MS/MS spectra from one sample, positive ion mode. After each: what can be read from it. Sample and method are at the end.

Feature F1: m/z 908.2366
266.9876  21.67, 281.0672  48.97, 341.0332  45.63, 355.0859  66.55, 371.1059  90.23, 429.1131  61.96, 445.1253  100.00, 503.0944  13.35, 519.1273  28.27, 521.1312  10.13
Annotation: Reads as siloxane background ion. This scan alone may not settle the call. Confidence 0.93. Retention 58.1 min.

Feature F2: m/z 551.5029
95.0856  100.00 "C7H11+", 97.1013  25.46 "C7H13+", 109.1013  60.69 "C8H13+", 111.1168  5.91 "C8H15+", 123.1168  29.20 "C9H15+", 137.1325  11.66 "C10H17+", 151.1481  4.49 "C11H19+", 239.2369  9.21 "C16H31O+", 439.2026  4.24, 551.5026  13.02 "C35H67O4+ precursor"
Annotation: Ion formula C35H67O4+; adduct and structure open. Likely class: Glycerolipids. Confidence 1.00. Retention 59.6 min.

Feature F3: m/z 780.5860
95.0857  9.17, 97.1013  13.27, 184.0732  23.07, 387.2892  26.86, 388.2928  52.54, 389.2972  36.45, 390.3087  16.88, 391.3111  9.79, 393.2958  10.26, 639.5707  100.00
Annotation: Low-mass fragments fit 97.1013 C7H13+, 95.0857 C7H11+. Retention 58.1 min.

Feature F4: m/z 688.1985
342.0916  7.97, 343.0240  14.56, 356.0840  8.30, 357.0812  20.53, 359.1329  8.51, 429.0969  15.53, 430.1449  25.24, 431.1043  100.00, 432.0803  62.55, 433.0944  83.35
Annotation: Ranked ion formulas (unconfirmed): C34H35NNaO13+ 0.11. Retention 60.0 min.

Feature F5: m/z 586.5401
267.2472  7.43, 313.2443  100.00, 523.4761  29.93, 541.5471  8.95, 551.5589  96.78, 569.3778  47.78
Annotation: Best ion formula, uncertain: C35H72NO5+. Some main peaks are unassigned, so the spectrum may be mixed. Retention 59.6 min.

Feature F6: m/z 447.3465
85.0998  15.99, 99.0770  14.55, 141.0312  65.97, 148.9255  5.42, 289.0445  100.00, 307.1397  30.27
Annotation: Best ion formula, uncertain: C28H47O4+. Some main peaks are unassigned, so the spectrum may be mixed. Retention 60.0 min.

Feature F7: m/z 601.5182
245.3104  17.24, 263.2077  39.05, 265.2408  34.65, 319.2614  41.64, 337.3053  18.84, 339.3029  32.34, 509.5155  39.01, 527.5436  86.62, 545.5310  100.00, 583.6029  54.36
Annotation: Best ion formula, uncertain: C39H69O4+. Retention 58.3 min.

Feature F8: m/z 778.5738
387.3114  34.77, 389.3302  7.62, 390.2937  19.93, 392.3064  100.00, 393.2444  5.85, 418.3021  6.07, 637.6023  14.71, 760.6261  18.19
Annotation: Ion formula C45H81NO7P+; adduct and structure open. Likely class: Glycerophospholipids. This scan alone may not settle the call. Confidence 0.97. Retention 58.7 min.

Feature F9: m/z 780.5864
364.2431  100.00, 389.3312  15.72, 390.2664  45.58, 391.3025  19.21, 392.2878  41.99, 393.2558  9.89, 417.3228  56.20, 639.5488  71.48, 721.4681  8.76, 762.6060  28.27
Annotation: Best ion formula, uncertain: C45H83NO7P+. This scan alone may not settle the call. Retention 59.1 min.

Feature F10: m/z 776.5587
184.0002  9.84 "C3H7NO6P+", 385.2783  35.03, 392.2692  100.00, 392.9256  4.20, 635.5720  5.20, 732.5786  7.71, 733.5753  14.59, 758.5900  15.80
Annotation: Best ion formula, uncertain: C45H79NO7P+. Likely class: Glycerophospholipids. Confidence 0.82. Retention 58.3 min.

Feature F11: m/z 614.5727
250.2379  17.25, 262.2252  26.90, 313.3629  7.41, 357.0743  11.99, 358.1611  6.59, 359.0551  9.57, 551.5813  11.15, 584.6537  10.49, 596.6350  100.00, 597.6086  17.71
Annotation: Best ion formula, uncertain: C37H76NO5+. This scan alone may not settle the call. Some main peaks are unassigned, so the spectrum may be mixed. Retention 59.6 min.

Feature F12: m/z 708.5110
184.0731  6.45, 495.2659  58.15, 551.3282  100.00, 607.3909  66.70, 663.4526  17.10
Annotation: Mass differences fit C2H7N to 663.4526. Ranked ion formulas (unconfirmed): C44H71NO4P+ 0.11. Retention 58.3 min.

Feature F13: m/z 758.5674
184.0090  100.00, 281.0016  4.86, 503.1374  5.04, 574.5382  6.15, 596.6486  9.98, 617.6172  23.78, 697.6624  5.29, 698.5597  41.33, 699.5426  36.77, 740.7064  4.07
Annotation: Best ion formula, uncertain: C40H82NNaO8P+. This ion alone may not settle the call. Retention 58.5 min.

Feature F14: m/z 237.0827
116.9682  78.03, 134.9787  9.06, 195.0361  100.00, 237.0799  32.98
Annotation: Reads as calcium adduct ion (CaC8H21O3S+). Confidence 0.93. Retention 58.8 min.

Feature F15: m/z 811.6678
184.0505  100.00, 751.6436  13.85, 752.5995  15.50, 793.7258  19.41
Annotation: Likely the lipid SM 42:3;O2 (C47H91N2O6P, [M+H]+). This ion alone may not settle the call. Confidence 0.81. Retention 59.3 min.

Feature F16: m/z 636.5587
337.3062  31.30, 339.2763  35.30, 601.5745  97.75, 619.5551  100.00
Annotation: Reads as inorganic or metal-containing ion. This scan alone may not settle the call. Confidence 0.78. Retention 58.2 min.

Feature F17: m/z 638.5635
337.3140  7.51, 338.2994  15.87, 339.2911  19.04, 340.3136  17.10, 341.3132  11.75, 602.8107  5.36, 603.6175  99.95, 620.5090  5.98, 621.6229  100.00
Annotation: Reads as inorganic or metal-containing ion. This scan alone may not settle the call. Confidence 0.78. Retention 58.3 min.

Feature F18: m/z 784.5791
146.9818  100.00 "C2H5NaO4P+", 184.0732  61.23, 309.2787  19.71 "C20H37O2+", 579.5338  45.04, 601.5158  81.69 "C37H70NaO4+", 725.5074  46.97 "C39H75NaO8P+ loss of C3H9N", 784.5817  28.25 "C42H84NNaO8P+ precursor"
Annotation: Best ion formula, uncertain: C42H84NNaO8P+. Likely class: Glycerophospholipids. Confidence 0.63. Retention 59.1 min.

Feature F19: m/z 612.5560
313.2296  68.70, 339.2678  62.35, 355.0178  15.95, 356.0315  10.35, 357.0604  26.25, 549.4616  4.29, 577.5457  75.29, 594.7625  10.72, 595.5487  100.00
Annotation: Best ion formula, uncertain: C37H74NO5+. This scan alone may not settle the call. Some main peaks are unassigned, so the spectrum may be mixed. Retention 59.9 min.

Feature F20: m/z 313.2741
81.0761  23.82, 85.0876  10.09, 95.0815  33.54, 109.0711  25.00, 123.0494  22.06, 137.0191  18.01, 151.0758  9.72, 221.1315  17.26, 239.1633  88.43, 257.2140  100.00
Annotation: Ion formula C19H37O3+; adduct and structure open. This scan alone may not settle the call. Some main peaks are unassigned, so the spectrum may be mixed. Retention 59.6 min.

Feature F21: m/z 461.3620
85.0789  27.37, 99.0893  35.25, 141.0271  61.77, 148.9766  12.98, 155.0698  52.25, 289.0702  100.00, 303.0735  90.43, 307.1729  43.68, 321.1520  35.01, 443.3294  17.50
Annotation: Ion formula C29H49O4+; adduct and structure open. This scan alone may not settle the call. Some main peaks are unassigned, so the spectrum may be mixed. Retention 58.6 min.

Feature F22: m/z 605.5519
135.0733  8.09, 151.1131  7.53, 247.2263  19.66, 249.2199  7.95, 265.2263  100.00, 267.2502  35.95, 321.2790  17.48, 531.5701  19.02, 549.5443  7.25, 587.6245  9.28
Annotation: Ion formula C39H73O4+; adduct and structure open. This scan alone may not settle the call. Retention 58.2 min.

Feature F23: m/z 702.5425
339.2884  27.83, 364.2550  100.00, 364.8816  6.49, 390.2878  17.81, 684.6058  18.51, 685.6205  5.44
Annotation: Ion formula C39H77NO7P+; adduct and structure open. Retention 59.1 min.

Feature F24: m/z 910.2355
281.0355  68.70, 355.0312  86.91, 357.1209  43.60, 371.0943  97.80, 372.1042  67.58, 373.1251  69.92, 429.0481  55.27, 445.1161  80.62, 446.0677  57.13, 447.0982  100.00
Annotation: Reads as siloxane background ion. This scan alone may not settle the call. Confidence 0.93. Retention 58.1 min.

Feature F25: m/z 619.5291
95.0856  33.30 "C7H11+", 97.1013  22.77 "C7H13+", 109.1013  28.15 "C8H13+", 121.1012  18.52 "C9H13+", 123.1168  16.16 "C9H15+", 135.1169  16.74 "C10H15+", 527.4818  62.26 "C36H63O2+ loss of C3H8O3", 545.4927  65.14 "C36H65O3+ loss of C3H6O2", 601.5187  48.44 "C39H69O4+ loss of H2O", 619.5287  100.00 "C39H71O5+ precursor"
Annotation: C39H71O5+; most likely C39H70O5 as [M+H]+. No structure assigned. Confidence 0.85. Retention 58.4 min.

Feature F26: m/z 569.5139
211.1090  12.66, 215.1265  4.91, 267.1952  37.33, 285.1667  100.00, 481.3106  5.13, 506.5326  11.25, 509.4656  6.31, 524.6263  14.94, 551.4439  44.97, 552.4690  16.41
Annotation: Best ion formula, uncertain: C35H69O5+. This scan alone may not settle the call. Some main peaks are unassigned, so the spectrum may be mixed. Retention 59.8 min.

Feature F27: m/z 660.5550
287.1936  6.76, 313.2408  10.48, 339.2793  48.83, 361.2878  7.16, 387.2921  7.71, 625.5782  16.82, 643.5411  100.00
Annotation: Ion formula C41H74NO5+; adduct and structure open. This scan alone may not settle the call. Some main peaks are unassigned, so the spectrum may be mixed. Retention 57.9 min.

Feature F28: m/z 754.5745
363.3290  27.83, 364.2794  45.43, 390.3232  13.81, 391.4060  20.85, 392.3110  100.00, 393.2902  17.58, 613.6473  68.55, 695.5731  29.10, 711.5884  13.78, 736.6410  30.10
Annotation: Best ion formula, uncertain: C43H81NO7P+. This scan alone may not settle the call. Retention 59.8 min.

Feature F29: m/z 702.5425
339.2681  28.54 "C24H35O+", 364.2157  100.00 "C21H33O3P+•", 364.8704  4.86, 390.2639  16.81, 684.5552  18.24
Annotation: Ion formula C39H77NO7P+; adduct and structure open. This scan alone may not settle the call. Confidence 0.97. Retention 58.0 min.

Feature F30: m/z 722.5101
184.0749  100.00 "C12H10NO+", 185.0474  31.37 "C11H7NO2+•", 186.0424  10.89, 581.6705  6.92, 598.6046  79.98, 599.3737  4.89
Annotation: Best ion formula, uncertain: C41H73NO7P+. Retention 58.4 min.

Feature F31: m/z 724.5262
361.2497  31.10, 364.2195  100.00, 364.8502  4.47, 386.2281  4.24, 583.5436  9.28 "C38H72NaO2+", 600.5532  9.23, 623.3649  5.03, 679.4750  8.97, 681.5240  52.00, 706.5188  17.94
Annotation: C39H76NNaO7P+; most likely C39H76NO7P as [M+Na]+. No structure assigned. Likely class: Glycerophospholipids. This scan alone may not settle the call. Confidence 0.89. Retention 58.8 min.

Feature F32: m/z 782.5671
146.9819  32.20, 184.0733  100.00 "C5H15NO4P+", 577.5187  9.47 "C37H69O4+", 598.5533  28.64, 599.5582  56.30, 722.5447  7.88, 723.5546  17.87 "C42H78NO6P+•"
Annotation: Best ion formula, uncertain: C44H81NO8P+. This scan alone may not settle the call. Confidence 0.72. Retention 58.5 min.

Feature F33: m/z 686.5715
293.1776  7.03, 311.2057  14.06, 341.2830  100.00 "C24H37O+", 385.2606  10.68 "C24H35NO3+•", 429.0624  10.86, 430.0648  8.87, 431.0670  22.66, 651.6033  11.27, 669.6069  50.34, 686.5656  7.53 "C43H76NO5+ precursor"
Annotation: Best ion formula, uncertain: C43H76NO5+. Retention 59.8 min.

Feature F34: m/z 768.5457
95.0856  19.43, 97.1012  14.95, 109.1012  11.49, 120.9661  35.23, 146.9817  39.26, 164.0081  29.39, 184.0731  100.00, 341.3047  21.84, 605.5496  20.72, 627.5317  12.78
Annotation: Low-mass fragments fit 109.1012 C8H13+, 97.1012 C7H13+, 95.0856 C7H11+. Retention 59.4 min.

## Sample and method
Species: Mus musculus
MS platform: LTQ Orbitrap Velos Pro
This injection: method: lipidomics LC-MS/MS positive mode, LTQ Orbitrap Velos Pro; time: 1 days; material: lung; treatment: mock inoculation (PBS)
Study: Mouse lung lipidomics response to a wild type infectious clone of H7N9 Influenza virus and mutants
